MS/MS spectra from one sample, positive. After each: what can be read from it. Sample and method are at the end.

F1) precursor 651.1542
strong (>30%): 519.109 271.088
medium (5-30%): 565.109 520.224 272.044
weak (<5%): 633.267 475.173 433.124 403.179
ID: Ion formula C29H31O17+; adduct and structure open. This scan alone may not settle the call. Much of the strong signal is not assigned to this ion. Retention time: 61.5 min. CE 35.

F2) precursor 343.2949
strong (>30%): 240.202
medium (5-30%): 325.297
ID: Tentative composition C19H39N2O3+. This scan alone may not settle the call. Much of the strong signal is not assigned to this ion. Retention time: 65.6 min. CE 35.

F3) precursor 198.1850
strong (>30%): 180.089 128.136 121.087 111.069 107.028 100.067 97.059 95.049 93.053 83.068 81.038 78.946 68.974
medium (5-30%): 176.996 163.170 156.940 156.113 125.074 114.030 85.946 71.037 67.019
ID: Tentative composition C12H24NO+. Much of the strong signal is not assigned to this ion. Retention time: 74.1 min. CE 35.

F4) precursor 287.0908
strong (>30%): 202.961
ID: Tentative composition C16H15O5+. This scan alone may not settle the call. Much of the strong signal is not assigned to this ion. Retention time: 75.4 min. CE 35.

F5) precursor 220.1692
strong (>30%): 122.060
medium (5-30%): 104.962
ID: Tentative composition C14H22NO+. Retention time: 75.7 min. CE 35.

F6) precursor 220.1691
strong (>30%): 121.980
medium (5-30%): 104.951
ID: Tentative composition C14H22NO+. This scan alone may not settle the call. Much of the strong signal is not assigned to this ion. Retention time: 75.7 min. CE 35.

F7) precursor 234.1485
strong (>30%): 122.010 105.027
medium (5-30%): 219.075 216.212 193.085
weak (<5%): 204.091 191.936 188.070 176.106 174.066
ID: Tentative composition C14H20NO2+. This scan alone may not settle the call. Much of the strong signal is not assigned to this ion. Retention time: 79.3 min. CE 35.

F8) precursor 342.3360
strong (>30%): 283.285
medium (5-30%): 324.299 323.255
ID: Ion formula C21H44NO2+; adduct and structure open. This scan alone may not settle the call. Retention time: 79.5 min. CE 35.

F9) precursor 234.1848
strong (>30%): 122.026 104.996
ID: Tentative composition C15H24NO+. This scan alone may not settle the call. Much of the strong signal is not assigned to this ion. Retention time: 80.3 min. CE 35.

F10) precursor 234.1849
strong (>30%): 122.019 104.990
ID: Tentative composition C15H24NO+. This scan alone may not settle the call. Much of the strong signal is not assigned to this ion. Retention time: 80.3 min. CE 35.

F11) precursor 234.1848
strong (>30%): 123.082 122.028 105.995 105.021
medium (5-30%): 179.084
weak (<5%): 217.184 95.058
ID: Tentative composition C15H24NO+. This scan alone may not settle the call. Much of the strong signal is not assigned to this ion. Retention time: 80.4 min. CE 35.

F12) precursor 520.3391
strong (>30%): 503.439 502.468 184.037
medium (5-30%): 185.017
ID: Tentative composition C26H51NO7P+. This scan alone may not settle the call. Retention time: 81.2 min. CE 35.

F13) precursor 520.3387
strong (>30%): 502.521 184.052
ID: Tentatively the lipid LPC 18:2 (C26H50NO7P, [M+H]+). This scan alone may not settle the call. Retention time: 81.7 min. CE 35.

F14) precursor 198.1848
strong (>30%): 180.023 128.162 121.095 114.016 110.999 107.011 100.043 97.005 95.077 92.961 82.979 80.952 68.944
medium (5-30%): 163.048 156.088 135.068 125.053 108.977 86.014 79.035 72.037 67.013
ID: Tentative composition C12H24NO+. Much of the strong signal is not assigned to this ion. The spectrum may be mixed. Retention time: 81.7 min. CE 35.

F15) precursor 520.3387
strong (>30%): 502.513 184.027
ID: Tentative composition C26H51NO7P+. This scan alone may not settle the call. Retention time: 81.7 min. CE 35.

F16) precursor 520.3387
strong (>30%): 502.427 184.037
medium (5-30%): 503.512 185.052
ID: Tentatively the lipid LPC 18:2 (C26H50NO7P, [M+H]+). This scan alone may not settle the call. Retention time: 81.7 min. CE 35.

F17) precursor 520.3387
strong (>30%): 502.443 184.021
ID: Tentative composition C26H51NO7P+. This scan alone may not settle the call. Much of the strong signal is not assigned to this ion. Retention time: 81.7 min. CE 35.

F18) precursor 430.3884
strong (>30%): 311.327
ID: Tentative composition C25H52NO4+. This scan alone may not settle the call. Much of the strong signal is not assigned to this ion. Retention time: 81.9 min. CE 35.

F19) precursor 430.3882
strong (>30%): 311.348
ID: Tentative composition C25H52NO4+. Much of the strong signal is not assigned to this ion. Retention time: 82.0 min. CE 35.

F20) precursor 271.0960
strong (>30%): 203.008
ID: Tentative composition C16H15O4+. This scan alone may not settle the call. Much of the strong signal is not assigned to this ion. Retention time: 82.4 min. CE 35.

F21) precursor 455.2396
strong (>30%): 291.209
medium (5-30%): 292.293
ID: Tentative composition C25H36NaO6+. Another ion of the same compound would help confirm this. Retention time: 82.6 min. CE 35.

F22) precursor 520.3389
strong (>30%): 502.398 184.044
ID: Tentative composition C26H51NO7P+. This scan alone may not settle the call. Much of the strong signal is not assigned to this ion. Retention time: 82.9 min. CE 35.

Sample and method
Listed for the study as a whole: Petroselinum crispum, blank sample
MS platform: LTQ-FT (Thermo Fisher Scientific)
This injection: tissue: shoot; organism: Petroselinum crispum; cultivar: Paramount; treatment: cultivation shelf grown
Title: LC-MS analysis of parsley
